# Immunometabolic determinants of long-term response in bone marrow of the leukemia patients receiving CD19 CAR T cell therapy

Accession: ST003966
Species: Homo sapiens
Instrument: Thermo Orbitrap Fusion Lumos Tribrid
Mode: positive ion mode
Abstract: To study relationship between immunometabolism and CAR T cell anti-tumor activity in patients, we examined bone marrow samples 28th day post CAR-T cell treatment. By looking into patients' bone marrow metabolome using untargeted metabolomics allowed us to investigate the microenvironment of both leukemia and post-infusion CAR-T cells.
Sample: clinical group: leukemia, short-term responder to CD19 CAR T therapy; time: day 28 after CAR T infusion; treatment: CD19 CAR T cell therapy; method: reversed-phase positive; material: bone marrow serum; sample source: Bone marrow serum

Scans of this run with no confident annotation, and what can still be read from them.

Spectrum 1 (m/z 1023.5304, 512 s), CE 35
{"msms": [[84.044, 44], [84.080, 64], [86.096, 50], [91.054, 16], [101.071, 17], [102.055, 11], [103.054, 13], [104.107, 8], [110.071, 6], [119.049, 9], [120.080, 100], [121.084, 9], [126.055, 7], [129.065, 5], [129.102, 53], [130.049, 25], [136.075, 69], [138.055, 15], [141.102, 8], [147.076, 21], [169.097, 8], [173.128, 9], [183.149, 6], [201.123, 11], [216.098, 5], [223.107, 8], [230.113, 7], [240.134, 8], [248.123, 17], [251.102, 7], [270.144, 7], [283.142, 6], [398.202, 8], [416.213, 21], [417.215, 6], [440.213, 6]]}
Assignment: Fragments with one fitting formula: 173.128 C8H17N2O2+, 169.097 C8H13N2O2+, 147.076 C5H11N2O3+, 141.102 C7H13N2O+, 138.055 C7H8NO2+, 136.075 C8H10NO+, 130.049 C5H8NO3+, 129.102 C6H13N2O+, 129.065 C5H9N2O2+, 126.055 C6H8NO2+, 120.080 C8H10N+, 110.071 C5H8N3+, 104.107 C5H14NO+, 103.054 C8H7+, 102.055 C4H8NO2+, 101.071 C4H9N2O+, 91.054 C7H7+, 86.096 C5H12N+, 84.080 C5H10N+, 84.044 C4H6NO+. Possible markers: 136.075 (tyrosine immonium), 120.080 (phenylalanine immonium), 91.054 (benzyl or tropylium). No confident formula. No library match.

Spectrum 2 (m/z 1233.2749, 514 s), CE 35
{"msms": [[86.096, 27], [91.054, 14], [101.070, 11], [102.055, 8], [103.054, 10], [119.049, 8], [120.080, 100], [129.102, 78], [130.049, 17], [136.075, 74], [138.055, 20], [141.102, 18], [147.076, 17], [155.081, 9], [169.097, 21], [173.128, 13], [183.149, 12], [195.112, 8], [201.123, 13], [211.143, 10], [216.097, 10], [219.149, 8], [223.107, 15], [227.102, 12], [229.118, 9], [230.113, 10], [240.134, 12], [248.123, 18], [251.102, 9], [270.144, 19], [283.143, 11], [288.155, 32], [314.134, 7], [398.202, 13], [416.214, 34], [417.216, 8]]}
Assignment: Fragments with one fitting formula: 173.128 C8H17N2O2+, 169.097 C8H13N2O2+, 155.081 C7H11N2O2+, 147.076 C5H11N2O3+, 141.102 C7H13N2O+, 138.055 C7H8NO2+, 136.075 C8H10NO+, 130.049 C5H8NO3+, 129.102 C6H13N2O+, 120.080 C8H10N+, 103.054 C8H7+, 102.055 C4H8NO2+, 101.070 C4H9N2O+, 91.054 C7H7+, 86.096 C5H12N+. Possible markers: 136.075 (tyrosine immonium), 120.080 (phenylalanine immonium), 86.096 (leucine or isoleucine immonium). No confident formula. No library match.

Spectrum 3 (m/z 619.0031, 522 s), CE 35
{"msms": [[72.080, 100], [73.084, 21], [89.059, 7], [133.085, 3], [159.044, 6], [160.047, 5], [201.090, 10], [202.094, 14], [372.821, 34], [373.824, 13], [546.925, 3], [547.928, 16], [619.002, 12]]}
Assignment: Fragments with one fitting formula: 89.059 C4H9O2+, 72.080 C4H10N+. No confident formula. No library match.

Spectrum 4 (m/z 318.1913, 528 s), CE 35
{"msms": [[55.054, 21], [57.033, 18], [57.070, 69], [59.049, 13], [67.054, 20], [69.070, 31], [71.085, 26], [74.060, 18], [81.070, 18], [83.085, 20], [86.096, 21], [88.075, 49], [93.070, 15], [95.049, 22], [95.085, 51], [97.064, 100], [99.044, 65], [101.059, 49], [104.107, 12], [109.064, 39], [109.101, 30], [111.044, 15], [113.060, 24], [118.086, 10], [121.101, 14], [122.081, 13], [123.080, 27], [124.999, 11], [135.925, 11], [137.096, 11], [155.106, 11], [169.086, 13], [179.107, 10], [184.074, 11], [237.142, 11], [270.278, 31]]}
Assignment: Ion formula probably C15H28NO6+. (p = 0.60).
Peaks: 55.054 = C4H7+ | 57.033 = C3H5O+ | 57.070 = C4H9+ | 59.049 = C3H7O+ | 67.054 = C5H7+ | 69.070 = C5H9+ | 71.085 = C5H11+ | 74.060 = C3H8NO+ | 81.070 = C6H9+ | 83.085 = C6H11+ | 86.096 = C5H12N+ | 88.075 = C4H10NO+ | 93.070 = C7H9+ | 95.049 = C6H7O+ | 95.085 = C7H11+ | 97.064 = C6H9O+ | 99.044 = C5H7O2+ | 101.059 = C5H9O2+ | 104.107 = C5H14NO+ | 109.064 = C7H9O+ | 109.101 = C8H13+ | 111.044 = C6H7O2+ | 113.060 = C6H9O2+ | 118.086 = C5H12NO2+ | 121.101 = C9H13+ | 122.081 = C4H12NO3+ | 123.080 = C8H11O+ | 137.096 = C9H13O+ | 155.106 = C9H15O2+ | 169.086 = C9H13O3+

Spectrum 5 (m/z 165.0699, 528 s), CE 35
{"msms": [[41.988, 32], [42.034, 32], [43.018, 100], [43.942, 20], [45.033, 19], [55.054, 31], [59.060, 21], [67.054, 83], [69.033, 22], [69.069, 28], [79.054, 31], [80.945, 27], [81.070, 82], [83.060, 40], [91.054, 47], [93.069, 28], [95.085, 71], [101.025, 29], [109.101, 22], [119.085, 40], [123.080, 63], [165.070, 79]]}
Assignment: Fragments with one fitting formula: 69.069 C5H9+, 59.060 C2H7N2+, 55.054 C4H7+, 45.033 C2H5O+, 43.018 C2H3O+, 42.034 C2H4N+. No confident formula. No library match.

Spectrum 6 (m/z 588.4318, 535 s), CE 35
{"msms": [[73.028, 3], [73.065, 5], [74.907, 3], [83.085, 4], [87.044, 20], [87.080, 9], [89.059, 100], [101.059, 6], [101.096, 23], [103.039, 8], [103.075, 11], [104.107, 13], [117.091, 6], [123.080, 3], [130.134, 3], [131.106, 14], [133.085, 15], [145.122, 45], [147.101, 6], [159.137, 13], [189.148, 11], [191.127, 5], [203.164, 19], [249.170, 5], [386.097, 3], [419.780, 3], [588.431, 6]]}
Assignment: [M+NH4]+ of C28H58O11; best candidate, uncertain: CCCCOCCOCCOCCOCCOCCOCCOCCOCCOCCOCCOCCCC. Likely class: Organooxygen compounds. (p = 0.64).
Structure candidates for C28H58O11 [M+NH4]+, most likely first: 64% CCCCOCCOCCOCCOCCOCCOCCOCCOCCOCCOCCOCCCC | 36% other
Peaks: 73.065 = C4H9O+ | 83.085 = C6H11+ | 87.044 = C4H7O2+ | 87.080 = C5H11O+ | 89.059 = C4H9O2+ | 101.059 = C5H9O2+ | 101.096 = C6H13O+ | 103.039 = C4H7O3+ | 103.075 = C5H11O2+ | 117.091 = C6H13O2+ | 131.106 = C7H15O2+ | 133.085 = C6H13O3+ | 145.122 = C8H17O2+ | 147.101 = C7H15O3+ | 159.137 = C9H19O2+ | 189.148 = C10H21O3+ | 191.127 = C9H19O4+ | 203.164 = C11H23O3+ | 249.170 = C12H25O5+ | 588.431 = C28H62NO11+ (precursor)

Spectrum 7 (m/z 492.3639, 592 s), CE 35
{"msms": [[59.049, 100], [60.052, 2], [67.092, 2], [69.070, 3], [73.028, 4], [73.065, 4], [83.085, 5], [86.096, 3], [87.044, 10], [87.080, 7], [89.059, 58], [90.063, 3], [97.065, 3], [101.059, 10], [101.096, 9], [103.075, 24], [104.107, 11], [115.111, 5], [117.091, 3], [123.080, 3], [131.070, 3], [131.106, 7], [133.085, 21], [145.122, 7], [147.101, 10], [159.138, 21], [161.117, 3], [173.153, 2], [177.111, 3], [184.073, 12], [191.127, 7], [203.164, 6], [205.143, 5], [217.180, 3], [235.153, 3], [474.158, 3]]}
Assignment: Reads as multiply charged ion. Another ion of the same compound would help confirm this. (p = 0.90)

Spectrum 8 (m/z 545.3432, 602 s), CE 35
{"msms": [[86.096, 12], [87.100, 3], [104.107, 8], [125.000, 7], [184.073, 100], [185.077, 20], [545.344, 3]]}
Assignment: Probably LPC 20:4, C28H50NO7P, as [M+H]+. The selected precursor is its M+1 isotope peak. (p = 0.74)

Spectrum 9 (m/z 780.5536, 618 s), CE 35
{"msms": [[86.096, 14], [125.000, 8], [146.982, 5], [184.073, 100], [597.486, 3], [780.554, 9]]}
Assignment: Ion formula probably C42H80NNaO8P+. Another ion of the same compound would help confirm this. (p = 0.83).
Peaks: 86.096 = C5H12N+ | 146.982 = C2H5NaO4P+ | 780.554 = C42H80NNaO8P+ (precursor)

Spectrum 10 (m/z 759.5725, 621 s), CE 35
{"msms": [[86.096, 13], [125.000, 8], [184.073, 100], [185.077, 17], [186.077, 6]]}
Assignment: Tentatively the lipid PC 34:2 (C42H80NO8P, [M+H]+). The selected precursor is its M+1 isotope peak. (p = 0.50)

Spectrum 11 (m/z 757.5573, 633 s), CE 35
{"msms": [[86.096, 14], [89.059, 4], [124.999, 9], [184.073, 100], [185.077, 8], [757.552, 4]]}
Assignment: [M+H]+ of PC 34:3, C42H78NO8P. The selected precursor is its M+1 isotope peak. (p = 0.92)

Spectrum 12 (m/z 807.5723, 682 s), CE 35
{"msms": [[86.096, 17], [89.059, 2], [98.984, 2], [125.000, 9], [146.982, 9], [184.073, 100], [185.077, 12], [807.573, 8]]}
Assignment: Probably PC 38:6, C46H80NO8P, as [M+H]+. The selected precursor is its M+1 isotope peak. (p = 0.88)

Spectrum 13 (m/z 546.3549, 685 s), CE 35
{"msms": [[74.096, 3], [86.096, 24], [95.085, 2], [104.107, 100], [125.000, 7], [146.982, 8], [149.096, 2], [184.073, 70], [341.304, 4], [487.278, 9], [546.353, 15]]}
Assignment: Tentatively the lipid LPC 18:0 (C26H54NO7P, [M+Na]+). (p = 0.50).
Peaks: 86.096 = C5H12N+ | 104.107 = C5H14NO+ | 146.982 = C2H5NaO4P+ | 487.278 = C23H45NaO7P+ (loss of C3H9N) | 546.353 = C26H54NNaO7P+ (precursor)

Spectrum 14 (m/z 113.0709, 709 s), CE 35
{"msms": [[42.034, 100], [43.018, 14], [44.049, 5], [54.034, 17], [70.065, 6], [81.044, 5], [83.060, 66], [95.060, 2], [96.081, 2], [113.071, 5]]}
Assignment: C5H9N2O+; most likely C5H8N2O as [M+H]+. No structure assigned. (p = 0.71) The spectrum may be mixed.
Peaks: 42.034 = C2H4N+ (loss of C3H5NO) | 43.018 = C2H3O+ (loss of C3H6N2) | 44.049 = C2H6N+ (loss of C3H3NO) | 54.034 = C3H4N+ (loss of C2H5NO) | 70.065 = C4H8N+ (loss of HNCO) | 81.044 = C4H5N2+ (loss of CH4O) | 83.060 = C4H7N2+ (loss of CH2O) | 113.071 = C5H9N2O+ (precursor)

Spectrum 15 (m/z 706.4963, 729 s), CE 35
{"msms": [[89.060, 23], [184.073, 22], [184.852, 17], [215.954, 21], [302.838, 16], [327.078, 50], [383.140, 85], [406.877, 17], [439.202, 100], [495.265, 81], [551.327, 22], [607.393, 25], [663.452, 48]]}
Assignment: Fragments with one fitting formula: 89.060 C4H9O2+. Possible markers: 89.060 (polyethylene glycol unit). Tentative formulas, best first: C44H69NO4P+ (score 0.40, explains 78%). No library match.

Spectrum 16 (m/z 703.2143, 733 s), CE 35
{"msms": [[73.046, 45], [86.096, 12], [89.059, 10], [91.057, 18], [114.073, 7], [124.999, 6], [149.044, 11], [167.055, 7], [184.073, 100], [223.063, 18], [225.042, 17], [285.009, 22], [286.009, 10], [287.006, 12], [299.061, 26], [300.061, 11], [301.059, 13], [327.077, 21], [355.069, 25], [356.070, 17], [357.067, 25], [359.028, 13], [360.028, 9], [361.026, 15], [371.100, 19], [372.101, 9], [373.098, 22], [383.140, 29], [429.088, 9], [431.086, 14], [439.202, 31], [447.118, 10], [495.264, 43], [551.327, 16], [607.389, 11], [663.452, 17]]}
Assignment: Fragments with one fitting formula: 149.044 C5H9O5+, 89.059 C4H9O2+, 86.096 C5H12N+. No confident formula. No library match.
